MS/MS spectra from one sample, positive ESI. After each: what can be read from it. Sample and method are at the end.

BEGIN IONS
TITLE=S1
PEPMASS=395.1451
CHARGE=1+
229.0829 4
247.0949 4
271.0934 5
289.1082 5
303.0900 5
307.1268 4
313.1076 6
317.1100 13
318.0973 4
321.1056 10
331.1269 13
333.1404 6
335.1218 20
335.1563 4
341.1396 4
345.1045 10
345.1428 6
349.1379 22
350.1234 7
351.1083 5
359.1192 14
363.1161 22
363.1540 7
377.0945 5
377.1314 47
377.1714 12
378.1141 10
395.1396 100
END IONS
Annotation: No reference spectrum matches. No formula scored well. Precursor loses CH3NO to 350.1234, CH2O2 to 349.1379. RT 170 s.

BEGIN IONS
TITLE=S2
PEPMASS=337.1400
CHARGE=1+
220.0959 5 C12H14NO3+
231.0999 3 C14H15O3+
232.0952 2 C13H14NO3+
234.1109 2 C13H16NO3+
245.0801 2 C14H13O4+ loss of C2H8N2O2
248.1264 2 C14H18NO3+ loss of C2H3NO3
263.1016 3 C13H15N2O4+ loss of C3H6O2
273.1202 2
274.1062 2 C15H16NO4+ loss of CH5NO2
275.1385 2 C15H19N2O3+ loss of CH2O3
276.1212 2 C15H18NO4+ loss of CH3NO2
277.1182 7
278.0998 2
287.1012 2 C15H15N2O4+ loss of CH6O2
291.0965 2 C14H15N2O5+ loss of C2H6O
291.1324 10 C15H19N2O4+ loss of CH2O2
292.1160 5 C15H18NO5+ loss of CH3NO
293.1487 2 C15H21N2O4+ loss of CO2
295.1264 2
301.1143 2
302.1010 2 C16H16NO5+ loss of H2O + NH3
305.1119 8 C15H17N2O5+ loss of CH4O
309.1438 3 C15H21N2O5+ loss of CO
319.0914 4
319.1278 19 C16H19N2O5+ loss of H2O
319.1633 4
320.1102 5
337.1389 100 precursor
END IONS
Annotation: Ion formula probably C16H21N2O6+. (p = 0.81). RT 161 s.

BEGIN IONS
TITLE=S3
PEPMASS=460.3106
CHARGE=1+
87.0437 5 C4H7O2+
89.0592 77 C4H9O2+
107.0698 6 C4H11O3+
130.0857 3
131.0698 3
133.0854 100 C6H13O3+
177.1116 27 C8H17O4+
221.1380 3
239.1500 2
283.1767 3
327.2030 3
415.2533 8
442.1534 4
END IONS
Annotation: [M+NH4]+ of C20H42O10; best candidate, uncertain: PEG-10EO, CCOCCOCCOCCOCCOCCOCCOCCOCCOCCO. (p = 0.54). RT 207 s.
Candidates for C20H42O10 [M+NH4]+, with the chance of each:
- PEG-10EO, CCOCCOCCOCCOCCOCCOCCOCCOCCOCCO 0.54
- not listed 0.46

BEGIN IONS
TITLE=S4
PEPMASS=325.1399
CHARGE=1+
124.0744 3 C7H10NO+
218.1157 3 C13H16NO2+
219.0993 2
234.1116 3 C13H16NO3+ loss of C2H5NO3
237.1107 3 C13H17O4+ loss of C2H4N2O2
246.1106 3 C14H16NO3+ loss of CH5NO3
248.0901 3 C13H14NO4+ loss of C2H7NO2
251.1053 4
261.1210 3
262.1067 8 C14H16NO4+ loss of CH5NO2
264.1214 4 C14H18NO4+ loss of CH3NO2
265.1194 8
275.1000 3
278.1367 3
279.0976 5
279.1327 12 C14H19N2O4+ loss of CH2O2
280.1166 12 C14H18NO5+ loss of CH3NO
283.1276 3 C13H19N2O5+ loss of C2H2O
289.1162 4 C15H17N2O4+ loss of 2 H2O
290.1007 4 C15H16NO5+ loss of H2O + NH3
293.1127 12 C14H17N2O5+ loss of CH4O
297.1122 4
297.1431 4 C14H21N2O5+ loss of CO
307.0930 4
307.1277 32 C15H19N2O5+ loss of H2O
307.1660 5
308.1118 10 C15H18NO6+ loss of NH3
325.1393 100 precursor
END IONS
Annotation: Likely formula C15H20N2O6 ([M+H]+, ion C15H21N2O6+). (p = 0.78). RT 161 s.

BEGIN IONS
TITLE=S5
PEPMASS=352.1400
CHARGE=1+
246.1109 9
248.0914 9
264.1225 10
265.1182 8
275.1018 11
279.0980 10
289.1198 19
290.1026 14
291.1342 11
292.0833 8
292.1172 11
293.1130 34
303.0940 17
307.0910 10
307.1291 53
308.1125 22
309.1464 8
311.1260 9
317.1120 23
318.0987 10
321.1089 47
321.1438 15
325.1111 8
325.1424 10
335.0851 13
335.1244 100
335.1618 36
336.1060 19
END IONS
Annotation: Reads as metal adduct ion. (p = 0.62). RT 163 s.

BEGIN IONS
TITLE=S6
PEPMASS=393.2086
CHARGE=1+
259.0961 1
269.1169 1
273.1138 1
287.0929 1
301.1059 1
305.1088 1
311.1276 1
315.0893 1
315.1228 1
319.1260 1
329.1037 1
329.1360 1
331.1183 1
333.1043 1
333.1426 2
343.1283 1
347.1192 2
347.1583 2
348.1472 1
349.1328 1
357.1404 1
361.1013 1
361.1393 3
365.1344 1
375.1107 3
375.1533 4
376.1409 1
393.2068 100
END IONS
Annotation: Reads as calcium adduct ion (CaC16H37N2O4S+). (p = 0.53). RT 194 s.

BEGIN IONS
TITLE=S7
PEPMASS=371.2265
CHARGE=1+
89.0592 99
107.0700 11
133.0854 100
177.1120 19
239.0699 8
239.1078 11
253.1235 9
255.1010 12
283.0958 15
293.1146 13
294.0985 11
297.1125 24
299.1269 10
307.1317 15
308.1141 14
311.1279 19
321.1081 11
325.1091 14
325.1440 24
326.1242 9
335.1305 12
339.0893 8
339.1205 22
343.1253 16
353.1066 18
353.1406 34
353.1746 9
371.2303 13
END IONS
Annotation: Ion formula probably C16H35O9+. RT 195 s.

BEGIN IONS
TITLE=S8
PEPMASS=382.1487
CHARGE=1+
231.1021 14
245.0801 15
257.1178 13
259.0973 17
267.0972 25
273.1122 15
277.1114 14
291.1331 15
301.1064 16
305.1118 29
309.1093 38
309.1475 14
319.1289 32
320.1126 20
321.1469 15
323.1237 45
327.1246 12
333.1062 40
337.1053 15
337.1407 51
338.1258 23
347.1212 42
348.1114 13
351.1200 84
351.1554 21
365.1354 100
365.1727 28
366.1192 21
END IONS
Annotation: Reads as metal adduct ion. (p = 0.73). RT 174 s.

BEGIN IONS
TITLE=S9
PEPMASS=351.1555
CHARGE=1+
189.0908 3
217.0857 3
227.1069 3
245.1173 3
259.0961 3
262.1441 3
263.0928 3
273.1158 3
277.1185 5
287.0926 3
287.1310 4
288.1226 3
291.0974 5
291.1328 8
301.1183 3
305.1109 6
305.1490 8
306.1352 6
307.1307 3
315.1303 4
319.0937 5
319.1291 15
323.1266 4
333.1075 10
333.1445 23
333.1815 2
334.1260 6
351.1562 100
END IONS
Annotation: The ion is C20H24NaO4+. A better scan would help confirm this. RT 191 s.

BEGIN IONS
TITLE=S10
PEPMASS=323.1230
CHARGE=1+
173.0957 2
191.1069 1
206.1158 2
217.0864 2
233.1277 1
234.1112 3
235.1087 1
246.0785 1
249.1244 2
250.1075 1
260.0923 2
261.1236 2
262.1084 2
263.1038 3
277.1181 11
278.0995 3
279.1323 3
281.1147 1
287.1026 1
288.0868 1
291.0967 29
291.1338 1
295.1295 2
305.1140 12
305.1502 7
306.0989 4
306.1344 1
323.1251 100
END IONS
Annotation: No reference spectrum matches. No formula scored well. Precursor loses CH4O to 291.0967, CH2O2 to 277.1181. RT 155 s.

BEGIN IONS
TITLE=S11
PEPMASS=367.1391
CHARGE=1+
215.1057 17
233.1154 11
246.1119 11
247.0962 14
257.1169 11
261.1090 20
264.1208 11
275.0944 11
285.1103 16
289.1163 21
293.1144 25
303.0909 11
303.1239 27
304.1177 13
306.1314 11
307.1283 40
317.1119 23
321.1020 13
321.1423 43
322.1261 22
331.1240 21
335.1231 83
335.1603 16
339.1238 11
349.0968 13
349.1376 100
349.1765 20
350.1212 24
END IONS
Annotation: Ion formula probably C18H23O8+. A better scan would help confirm this. RT 203 s.

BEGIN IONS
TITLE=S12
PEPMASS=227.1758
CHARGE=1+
100.1115 66 C6H14N+
117.1380 2
199.0735 1
199.1110 2
209.1640 43 C12H21N2O+ loss of H2O
227.1745 100 precursor
END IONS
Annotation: [M+H]+ of C12H22N2O2; best candidate, uncertain: 1,8-diazacyclotetradecane-2,7-dione, O=C1CCCCC(=O)NCCCCCCN1. (p = 0.64). RT 160 s.
Candidates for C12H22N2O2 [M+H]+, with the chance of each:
- 1,8-diazacyclotetradecane-2,7-dione, O=C1CCCCC(=O)NCCCCCCN1 0.64
- not listed 0.36

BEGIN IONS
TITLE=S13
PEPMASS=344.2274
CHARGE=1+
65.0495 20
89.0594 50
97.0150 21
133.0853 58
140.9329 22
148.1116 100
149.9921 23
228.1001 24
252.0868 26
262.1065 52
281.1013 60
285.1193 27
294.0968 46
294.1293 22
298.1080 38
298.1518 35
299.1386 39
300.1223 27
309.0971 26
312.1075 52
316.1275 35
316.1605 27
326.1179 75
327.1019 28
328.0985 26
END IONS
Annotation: The ion is C14H34NO8+. A better scan would help confirm this. RT 179 s.

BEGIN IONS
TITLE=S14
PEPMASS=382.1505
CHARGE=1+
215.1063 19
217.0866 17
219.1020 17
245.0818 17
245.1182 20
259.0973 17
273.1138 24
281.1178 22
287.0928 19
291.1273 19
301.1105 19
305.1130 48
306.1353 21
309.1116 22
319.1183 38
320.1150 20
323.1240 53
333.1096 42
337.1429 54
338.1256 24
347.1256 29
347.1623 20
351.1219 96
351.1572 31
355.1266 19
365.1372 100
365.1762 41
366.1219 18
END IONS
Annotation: Reads as metal adduct ion. A better scan would help confirm this. (p = 0.70). RT 205 s.

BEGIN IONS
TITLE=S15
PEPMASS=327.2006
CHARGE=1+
87.0438 3
89.0592 100 C4H9O2+ (piece *CCOCCO)
107.0697 10 C4H11O3+ (piece *OCCOCCO)
130.0857 4
133.0854 83 C6H13O3+ (piece *CCOCCOCCO)
149.1167 2
151.0961 4 C6H15O4+ (piece *OCCOCCOCCO)
177.1116 15 C8H17O4+ (piece *CCOCCOCCOCCO)
225.1273 2
239.1479 3
253.0884 2
253.1213 4
264.1246 4
267.1024 4
267.1375 4
281.1238 6
281.1459 5
282.1355 4
283.1766 2
292.1209 3
295.0973 2
295.1259 5
299.0961 4
299.1306 3
309.1161 5
309.1484 8
310.1257 7
327.1971 26 precursor
END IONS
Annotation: Likely heptaethylene glycol, OCCOCCOCCOCCOCCOCCOCCO (C14H30O8, [M+H]+). (p = 0.84). RT 179 s.
Candidates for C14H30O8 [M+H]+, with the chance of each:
- heptaethylene glycol, OCCOCCOCCOCCOCCOCCOCCO 0.84
- not listed 0.16

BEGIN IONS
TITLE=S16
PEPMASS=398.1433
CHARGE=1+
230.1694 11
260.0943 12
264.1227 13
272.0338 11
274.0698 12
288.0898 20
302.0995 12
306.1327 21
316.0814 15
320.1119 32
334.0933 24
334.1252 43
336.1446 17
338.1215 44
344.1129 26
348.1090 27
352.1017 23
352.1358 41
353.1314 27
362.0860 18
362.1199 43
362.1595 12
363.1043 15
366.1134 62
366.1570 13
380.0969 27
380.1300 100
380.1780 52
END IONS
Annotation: Ion formula probably C18H24NO9+. RT 172 s.

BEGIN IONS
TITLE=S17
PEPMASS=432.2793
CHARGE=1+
87.0435 4 C4H7O2+
89.0592 84 C4H9O2+ (piece *CCOCCO)
107.0699 6 C4H11O3+ (piece *OCCOCCO)
130.0853 3
131.0695 3
133.0855 100 C6H13O3+ (piece *CCOCCOCCO)
151.0959 2
177.1115 27 C8H17O4+ (piece *CCOCCOCCOCCO)
221.1370 3
239.1488 2
414.1619 3
415.2533 5
END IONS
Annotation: Likely Nonaethylene glycol, OCCOCCOCCOCCOCCOCCOCCOCCOCCO (C18H38O10, [M+NH4]+). (p = 0.87). RT 206 s.
Candidates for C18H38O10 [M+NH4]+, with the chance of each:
- Nonaethylene glycol, OCCOCCOCCOCCOCCOCCOCCOCCOCCO 0.87
- not listed 0.13

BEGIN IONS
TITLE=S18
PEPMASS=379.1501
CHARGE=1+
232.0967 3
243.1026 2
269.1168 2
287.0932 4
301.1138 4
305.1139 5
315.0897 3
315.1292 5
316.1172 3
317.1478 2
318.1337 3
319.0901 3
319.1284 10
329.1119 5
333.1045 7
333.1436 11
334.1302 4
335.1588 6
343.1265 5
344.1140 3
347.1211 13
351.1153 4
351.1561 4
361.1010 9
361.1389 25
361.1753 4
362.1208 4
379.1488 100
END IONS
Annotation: Ion formula probably C21H24NaO5+. A better scan would help confirm this. RT 166 s.

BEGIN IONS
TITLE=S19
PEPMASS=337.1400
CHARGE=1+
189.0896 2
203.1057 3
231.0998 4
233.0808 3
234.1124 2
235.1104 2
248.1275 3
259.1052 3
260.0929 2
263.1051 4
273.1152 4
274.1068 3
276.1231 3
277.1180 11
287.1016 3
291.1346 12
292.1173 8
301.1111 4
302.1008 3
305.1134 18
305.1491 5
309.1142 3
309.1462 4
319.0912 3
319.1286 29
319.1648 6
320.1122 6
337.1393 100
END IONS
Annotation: Ion formula probably C16H21N2O6+. RT 188 s.

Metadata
Source given for the study: environmental samples
Instrument: Q Exactive
Setting: Station M, Pacific, deep water (>500 m)
Material: deep seawater dissolved organic matter
Title: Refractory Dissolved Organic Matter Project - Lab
Tags: dissolved organic matter
Accession: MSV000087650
